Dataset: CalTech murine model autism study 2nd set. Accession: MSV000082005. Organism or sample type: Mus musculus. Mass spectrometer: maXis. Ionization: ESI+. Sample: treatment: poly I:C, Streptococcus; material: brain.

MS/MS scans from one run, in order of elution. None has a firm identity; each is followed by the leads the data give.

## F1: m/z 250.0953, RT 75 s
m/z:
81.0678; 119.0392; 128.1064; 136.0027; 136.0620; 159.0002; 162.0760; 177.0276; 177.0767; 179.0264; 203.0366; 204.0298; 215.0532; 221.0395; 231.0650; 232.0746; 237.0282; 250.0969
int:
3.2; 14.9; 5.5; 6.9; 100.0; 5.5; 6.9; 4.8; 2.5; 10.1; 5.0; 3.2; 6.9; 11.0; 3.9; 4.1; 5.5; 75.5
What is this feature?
C10H12N5O3+; most likely C10H11N5O3 as [M+H]+. No structure assigned. This scan alone may not settle the call.
Chance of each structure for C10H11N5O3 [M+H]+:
  0.09 Nc1ncnc2c1ncn2C1OC(CO)C=C1O
  0.05 Nc1ncnc2c1ncn2C1C=C(O)C(CO)O1 (in silico)
  0.03 Nc1ncnc2c1ncn2C1OC(CO)C2OC21
  0.83 something else

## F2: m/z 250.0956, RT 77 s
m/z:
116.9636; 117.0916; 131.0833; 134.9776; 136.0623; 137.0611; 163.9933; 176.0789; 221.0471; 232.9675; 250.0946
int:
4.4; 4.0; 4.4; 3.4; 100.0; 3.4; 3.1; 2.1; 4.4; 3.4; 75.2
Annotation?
Best ion formula, uncertain: C10H12N5O3+. This scan alone may not settle the call.
Chance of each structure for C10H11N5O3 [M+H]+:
  0.07 Nc1ncnc2c1ncn2C1OC(CO)C=C1O
  0.04 Nc1ncnc2c1ncn2C1C=C(O)C(CO)O1 (in silico)
  0.89 something else

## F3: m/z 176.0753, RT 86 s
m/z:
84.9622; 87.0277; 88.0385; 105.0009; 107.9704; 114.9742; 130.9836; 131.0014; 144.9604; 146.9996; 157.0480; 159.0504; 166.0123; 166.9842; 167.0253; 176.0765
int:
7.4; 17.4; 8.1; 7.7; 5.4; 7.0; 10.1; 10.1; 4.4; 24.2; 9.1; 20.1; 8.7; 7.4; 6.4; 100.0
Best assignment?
Mass differences fit NH3 to 159.0504. The ion is C7H14NO2S+. This scan alone may not settle the call.

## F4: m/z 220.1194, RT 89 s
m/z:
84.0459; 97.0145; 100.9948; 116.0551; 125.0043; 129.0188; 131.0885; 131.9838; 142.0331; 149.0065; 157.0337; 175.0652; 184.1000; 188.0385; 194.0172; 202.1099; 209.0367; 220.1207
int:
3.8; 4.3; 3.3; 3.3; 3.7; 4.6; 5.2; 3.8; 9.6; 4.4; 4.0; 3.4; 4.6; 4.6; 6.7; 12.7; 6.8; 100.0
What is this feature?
Mass differences fit H2O to 202.1099, 2 H2O to 184.1000. The ion is C9H18NO5+. This scan alone may not settle the call.

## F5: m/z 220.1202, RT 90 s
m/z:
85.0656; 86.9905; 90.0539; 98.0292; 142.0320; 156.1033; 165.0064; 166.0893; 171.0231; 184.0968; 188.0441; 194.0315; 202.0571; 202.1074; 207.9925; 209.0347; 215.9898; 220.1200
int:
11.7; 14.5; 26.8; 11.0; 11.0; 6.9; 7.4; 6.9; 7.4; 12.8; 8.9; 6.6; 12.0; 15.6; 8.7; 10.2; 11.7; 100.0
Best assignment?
Mass differences fit 3 H2O to 166.0893, CH2O2 + H2O to 156.1033. C9H18NO5+; most likely C9H17NO5 as [M+H]+. No structure assigned.

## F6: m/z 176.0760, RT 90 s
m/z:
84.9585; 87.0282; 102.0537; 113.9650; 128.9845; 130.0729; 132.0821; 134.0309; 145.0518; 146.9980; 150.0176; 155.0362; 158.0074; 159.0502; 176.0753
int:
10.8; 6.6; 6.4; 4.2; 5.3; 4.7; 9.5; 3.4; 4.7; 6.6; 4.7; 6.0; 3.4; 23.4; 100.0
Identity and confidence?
Mass differences fit NH3 to 159.0502. The ion is C7H14NO2S+. This scan alone may not settle the call.

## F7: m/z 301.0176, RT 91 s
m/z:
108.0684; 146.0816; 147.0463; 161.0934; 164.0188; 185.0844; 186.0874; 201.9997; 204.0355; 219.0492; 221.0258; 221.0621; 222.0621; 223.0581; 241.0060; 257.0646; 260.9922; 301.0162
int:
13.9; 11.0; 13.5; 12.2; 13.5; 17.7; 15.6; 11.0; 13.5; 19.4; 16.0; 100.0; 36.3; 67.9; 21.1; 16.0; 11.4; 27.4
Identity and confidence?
Mass differences fit SO3 to 221.0621.

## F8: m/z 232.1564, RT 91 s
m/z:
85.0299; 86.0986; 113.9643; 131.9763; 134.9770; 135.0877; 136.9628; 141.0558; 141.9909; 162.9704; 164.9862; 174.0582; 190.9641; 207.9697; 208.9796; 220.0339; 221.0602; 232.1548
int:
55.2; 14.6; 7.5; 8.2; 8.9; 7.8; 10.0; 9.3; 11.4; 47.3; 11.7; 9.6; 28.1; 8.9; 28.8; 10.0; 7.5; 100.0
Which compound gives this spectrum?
Mass differences fit C6H10O4 to 86.0986. The ion is C11H22NO4+. This scan alone may not settle the call.

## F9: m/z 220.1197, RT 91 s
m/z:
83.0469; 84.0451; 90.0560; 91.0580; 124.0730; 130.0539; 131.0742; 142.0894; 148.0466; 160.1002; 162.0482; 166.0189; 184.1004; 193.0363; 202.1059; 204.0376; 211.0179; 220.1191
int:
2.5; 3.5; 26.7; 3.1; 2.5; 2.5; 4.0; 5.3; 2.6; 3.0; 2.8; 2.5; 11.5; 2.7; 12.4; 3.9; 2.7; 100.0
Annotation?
Mass differences fit 2 H2O to 184.1004, C2H4O2 to 160.1002. [M+H]+ of C9H17NO5; best candidate, uncertain: pantothenic acid, CC(C)(CO)C(O)C(=O)NCCC(=O)O.

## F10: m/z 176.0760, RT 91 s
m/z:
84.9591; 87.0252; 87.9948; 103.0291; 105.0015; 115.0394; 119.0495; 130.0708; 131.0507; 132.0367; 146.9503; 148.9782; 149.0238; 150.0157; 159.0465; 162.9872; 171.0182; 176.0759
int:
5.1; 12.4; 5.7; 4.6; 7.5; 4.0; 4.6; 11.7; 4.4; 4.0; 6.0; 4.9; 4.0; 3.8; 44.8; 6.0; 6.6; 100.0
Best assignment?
Mass differences fit CH2O2 to 130.0708. C7H14NO2S+; most likely C7H13NO2S as [M+H]+. No structure assigned. This scan alone may not settle the call.
Chance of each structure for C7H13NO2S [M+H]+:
  0.19 2-propyl-1,3-thiazolidine-4-carboxylic acid, CCCC1NC(C(=O)O)CS1
  0.06 2-propan-2-yl-1,3-thiazolidine-4-carboxylic acid, CC(C)C1NC(C(=O)O)CS1
  0.04 5,6-dimethylthiomorpholine-3-carboxylic acid, CC1NC(C(=O)O)CSC1C
  0.71 something else

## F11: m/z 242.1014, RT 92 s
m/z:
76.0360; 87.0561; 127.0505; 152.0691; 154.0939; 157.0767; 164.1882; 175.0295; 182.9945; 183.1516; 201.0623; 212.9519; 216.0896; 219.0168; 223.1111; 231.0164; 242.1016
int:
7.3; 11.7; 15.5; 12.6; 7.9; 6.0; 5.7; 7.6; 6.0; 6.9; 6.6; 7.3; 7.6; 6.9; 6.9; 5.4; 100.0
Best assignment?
Best ion formula, uncertain: C9H17NNaO5+. This ion alone may not settle the call.

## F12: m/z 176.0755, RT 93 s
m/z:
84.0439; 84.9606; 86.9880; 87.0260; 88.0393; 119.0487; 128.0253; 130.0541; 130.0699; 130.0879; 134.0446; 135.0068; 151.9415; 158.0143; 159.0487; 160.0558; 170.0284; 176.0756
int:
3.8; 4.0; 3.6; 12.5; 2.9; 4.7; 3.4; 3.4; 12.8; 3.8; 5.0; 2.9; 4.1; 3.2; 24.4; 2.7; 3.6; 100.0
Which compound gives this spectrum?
Mass differences fit NH3 to 159.0487, CH2O2 to 130.0699. C7H14NO2S+; most likely C7H13NO2S as [M+H]+. No structure assigned. Likely class: Carboxylic acids and derivatives. This scan alone may not settle the call.
Chance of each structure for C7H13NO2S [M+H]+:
  0.19 2-propyl-1,3-thiazolidine-4-carboxylic acid, CCCC1NC(C(=O)O)CS1
  0.06 2-propan-2-yl-1,3-thiazolidine-4-carboxylic acid, CC(C)C1NC(C(=O)O)CS1
  0.04 5,6-dimethylthiomorpholine-3-carboxylic acid, CC1NC(C(=O)O)CSC1C
  0.71 something else

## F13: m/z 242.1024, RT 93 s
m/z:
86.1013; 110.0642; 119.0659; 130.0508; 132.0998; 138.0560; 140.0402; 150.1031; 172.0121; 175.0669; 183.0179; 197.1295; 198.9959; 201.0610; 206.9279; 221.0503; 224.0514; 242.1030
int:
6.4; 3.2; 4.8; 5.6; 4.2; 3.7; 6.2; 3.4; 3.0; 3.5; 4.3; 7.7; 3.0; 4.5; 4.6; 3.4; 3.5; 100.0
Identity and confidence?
Best ion formula, uncertain: C9H17NNaO5+. This ion alone may not settle the call.

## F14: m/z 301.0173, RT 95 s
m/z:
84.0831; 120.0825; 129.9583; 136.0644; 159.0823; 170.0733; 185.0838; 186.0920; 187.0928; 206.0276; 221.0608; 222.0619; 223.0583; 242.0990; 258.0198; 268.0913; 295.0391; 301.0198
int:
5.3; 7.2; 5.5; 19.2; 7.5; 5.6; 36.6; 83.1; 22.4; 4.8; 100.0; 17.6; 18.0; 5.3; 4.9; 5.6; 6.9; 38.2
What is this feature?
Mass differences fit SO3 to 221.0608. Small ions: 84.0831 C5H10N+.

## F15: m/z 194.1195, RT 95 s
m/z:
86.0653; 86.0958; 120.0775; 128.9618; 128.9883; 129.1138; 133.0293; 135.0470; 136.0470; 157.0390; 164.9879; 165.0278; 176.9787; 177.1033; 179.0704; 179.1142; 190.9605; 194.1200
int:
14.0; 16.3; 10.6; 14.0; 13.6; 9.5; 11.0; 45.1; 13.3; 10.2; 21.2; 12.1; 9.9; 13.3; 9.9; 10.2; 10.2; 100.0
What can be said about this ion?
Mass differences fit C3H9N to 135.0470. Best ion formula, uncertain: C11H16NO2+. This scan alone may not settle the call. Much of the strong signal is not assigned to this ion.

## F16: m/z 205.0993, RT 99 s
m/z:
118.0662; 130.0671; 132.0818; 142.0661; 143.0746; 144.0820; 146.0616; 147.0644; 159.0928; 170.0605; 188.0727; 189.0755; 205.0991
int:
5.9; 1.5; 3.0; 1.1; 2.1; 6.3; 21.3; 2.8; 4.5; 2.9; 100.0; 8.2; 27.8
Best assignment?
Mass differences fit NH3 to 188.0727. Likely Tryptophan, NC(Cc1c[nH]c2ccccc12)C(=O)O (C11H12N2O2, [M+H]+). Likely class: Indoles and derivatives.
Chance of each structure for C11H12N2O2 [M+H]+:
  0.84 Tryptophan, NC(Cc1c[nH]c2ccccc12)C(=O)O
  0.16 something else

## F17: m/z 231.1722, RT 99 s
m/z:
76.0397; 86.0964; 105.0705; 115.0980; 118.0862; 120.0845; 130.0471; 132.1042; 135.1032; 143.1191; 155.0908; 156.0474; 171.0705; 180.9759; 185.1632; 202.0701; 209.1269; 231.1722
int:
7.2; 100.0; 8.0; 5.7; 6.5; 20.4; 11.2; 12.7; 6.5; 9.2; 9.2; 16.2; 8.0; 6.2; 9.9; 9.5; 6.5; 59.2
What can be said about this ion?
C11H23N2O3+; most likely C11H22N2O3 as [M+H]+. No structure assigned. Likely class: Carboxylic acids and derivatives.

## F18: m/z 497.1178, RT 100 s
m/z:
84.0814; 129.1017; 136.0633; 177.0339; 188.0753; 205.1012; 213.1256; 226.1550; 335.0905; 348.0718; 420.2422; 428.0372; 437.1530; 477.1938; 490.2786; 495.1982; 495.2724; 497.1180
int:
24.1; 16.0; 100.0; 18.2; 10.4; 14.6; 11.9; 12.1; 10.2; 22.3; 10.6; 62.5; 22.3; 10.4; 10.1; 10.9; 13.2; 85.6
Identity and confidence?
Best ion formula, uncertain: C18H22N6O9P+. This scan alone may not settle the call.
Chance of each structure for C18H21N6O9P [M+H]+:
  0.25 2-Amino-3-hydroxy-4-methylbenzoyl-AMP, Cc1ccc(C(=O)OP(=O)(O)OCC2OC(n3cnc4c(N)ncnc43)C(O)C2O)c(N)c1O
  0.04 Cc1ncc(COP(=O)(O)OC2C(CO)OC(n3cnc4c(N)ncnc43)C2O)c(C=O)c1O
  0.71 something else

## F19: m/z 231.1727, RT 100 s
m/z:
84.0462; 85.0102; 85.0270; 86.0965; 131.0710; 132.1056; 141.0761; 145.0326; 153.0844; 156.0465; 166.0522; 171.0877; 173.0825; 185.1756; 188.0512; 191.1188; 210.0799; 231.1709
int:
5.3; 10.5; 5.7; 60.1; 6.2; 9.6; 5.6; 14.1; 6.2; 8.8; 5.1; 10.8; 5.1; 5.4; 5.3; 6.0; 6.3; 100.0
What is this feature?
The ion is C11H23N2O3+. This scan alone may not settle the call.

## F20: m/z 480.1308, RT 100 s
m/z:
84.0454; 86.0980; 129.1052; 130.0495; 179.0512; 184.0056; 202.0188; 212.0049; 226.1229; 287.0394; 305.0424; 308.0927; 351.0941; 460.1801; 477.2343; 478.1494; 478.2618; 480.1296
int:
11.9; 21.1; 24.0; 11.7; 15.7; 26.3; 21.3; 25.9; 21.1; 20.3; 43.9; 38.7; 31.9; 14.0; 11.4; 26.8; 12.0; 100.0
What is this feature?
C17H26N3O11S+; most likely C17H25N3O11S as [M+H]+. No structure assigned. Likely class: Carboxylic acids and derivatives. This scan alone may not settle the call.

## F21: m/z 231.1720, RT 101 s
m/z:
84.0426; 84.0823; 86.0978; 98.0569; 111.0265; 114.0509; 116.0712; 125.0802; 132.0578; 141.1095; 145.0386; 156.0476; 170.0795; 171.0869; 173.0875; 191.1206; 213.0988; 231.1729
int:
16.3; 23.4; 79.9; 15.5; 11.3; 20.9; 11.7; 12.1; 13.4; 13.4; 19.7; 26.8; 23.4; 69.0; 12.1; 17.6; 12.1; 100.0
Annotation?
The ion is C11H23N2O3+. This scan alone may not settle the call.

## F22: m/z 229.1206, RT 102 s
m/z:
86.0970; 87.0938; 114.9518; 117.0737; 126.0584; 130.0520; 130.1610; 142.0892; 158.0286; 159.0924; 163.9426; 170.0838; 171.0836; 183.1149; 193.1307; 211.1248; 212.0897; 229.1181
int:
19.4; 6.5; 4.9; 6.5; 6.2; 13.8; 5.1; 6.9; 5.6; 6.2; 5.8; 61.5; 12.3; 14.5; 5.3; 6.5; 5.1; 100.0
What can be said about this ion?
Mass differences fit CH2O2 to 183.1149. Best ion formula, uncertain: C10H17N2O4+. This scan alone may not settle the call.

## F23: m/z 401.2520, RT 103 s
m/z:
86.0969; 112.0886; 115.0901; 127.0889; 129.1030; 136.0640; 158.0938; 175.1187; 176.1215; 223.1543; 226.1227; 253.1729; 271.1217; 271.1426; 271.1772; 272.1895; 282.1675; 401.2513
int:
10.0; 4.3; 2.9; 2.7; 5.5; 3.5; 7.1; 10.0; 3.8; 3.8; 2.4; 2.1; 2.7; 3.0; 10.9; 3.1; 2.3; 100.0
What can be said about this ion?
Small ions: 127.0889 C6H11N2O+, 86.0969 C5H12N+. Commonly read as 86.0969 (leucine or isoleucine immonium), though other structures fit.

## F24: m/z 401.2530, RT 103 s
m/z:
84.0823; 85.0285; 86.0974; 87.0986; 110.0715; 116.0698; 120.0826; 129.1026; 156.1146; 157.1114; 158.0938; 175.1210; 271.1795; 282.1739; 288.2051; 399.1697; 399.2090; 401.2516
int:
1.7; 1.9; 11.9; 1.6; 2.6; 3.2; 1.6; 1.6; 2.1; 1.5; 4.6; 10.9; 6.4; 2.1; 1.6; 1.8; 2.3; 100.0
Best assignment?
Small ions: 116.0698 C5H10NO2+, 86.0974 C5H12N+, 84.0823 C5H10N+. Commonly read as 86.0974 (leucine or isoleucine immonium), though other structures fit.

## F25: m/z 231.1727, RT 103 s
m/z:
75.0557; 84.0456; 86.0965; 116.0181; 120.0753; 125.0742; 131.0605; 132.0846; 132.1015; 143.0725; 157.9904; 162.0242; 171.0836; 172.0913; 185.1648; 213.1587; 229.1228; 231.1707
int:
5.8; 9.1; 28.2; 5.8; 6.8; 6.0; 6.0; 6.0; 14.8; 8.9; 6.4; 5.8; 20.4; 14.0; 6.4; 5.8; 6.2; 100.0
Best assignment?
Best ion formula, uncertain: C11H23N2O3+. This scan alone may not settle the call.
